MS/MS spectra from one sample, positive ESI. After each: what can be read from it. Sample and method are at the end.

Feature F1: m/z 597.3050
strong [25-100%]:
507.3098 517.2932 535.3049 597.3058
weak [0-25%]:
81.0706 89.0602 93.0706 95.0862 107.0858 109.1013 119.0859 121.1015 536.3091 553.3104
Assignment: Fragments with one fitting formula: 119.0859 C9H11+, 109.1013 C8H13+, 107.0858 C8H11+, 95.0862 C7H11+, 93.0706 C7H9+, 89.0602 C4H9O2+, 81.0706 C6H9+. Possible markers: 89.0602 (polyethylene glycol unit). RT 7.2 min.

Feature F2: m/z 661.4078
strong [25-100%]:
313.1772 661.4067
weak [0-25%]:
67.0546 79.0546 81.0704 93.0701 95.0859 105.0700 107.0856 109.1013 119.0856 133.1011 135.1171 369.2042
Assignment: Fragments with one fitting formula: 119.0856 C9H11+, 109.1013 C8H13+, 107.0856 C8H11+, 105.0700 C8H9+, 95.0859 C7H11+, 93.0701 C7H9+, 81.0704 C6H9+, 79.0546 C6H7+, 67.0546 C5H7+. RT 7.6 min.

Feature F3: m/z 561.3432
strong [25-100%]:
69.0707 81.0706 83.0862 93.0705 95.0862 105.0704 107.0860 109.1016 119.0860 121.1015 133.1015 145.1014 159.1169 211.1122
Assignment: Fragments with one fitting formula: 119.0860 C9H11+, 109.1016 C8H13+, 107.0860 C8H11+, 105.0704 C8H9+, 95.0862 C7H11+, 93.0705 C7H9+, 83.0862 C6H11+, 81.0706 C6H9+, 69.0707 C5H9+. RT 7.4 min.

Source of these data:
Organism or sample type: Euphorbiaceae
MS platform: Q-Exactive Plus
Preparation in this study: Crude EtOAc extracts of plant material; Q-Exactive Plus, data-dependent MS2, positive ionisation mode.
Extract: ethyl acetate
Setting: New Caledonia
Method: Q-Exactive Plus, ddMS2, positive mode
Material: plant crude extract
Project: New Caledonian Euphorbiaceae part1
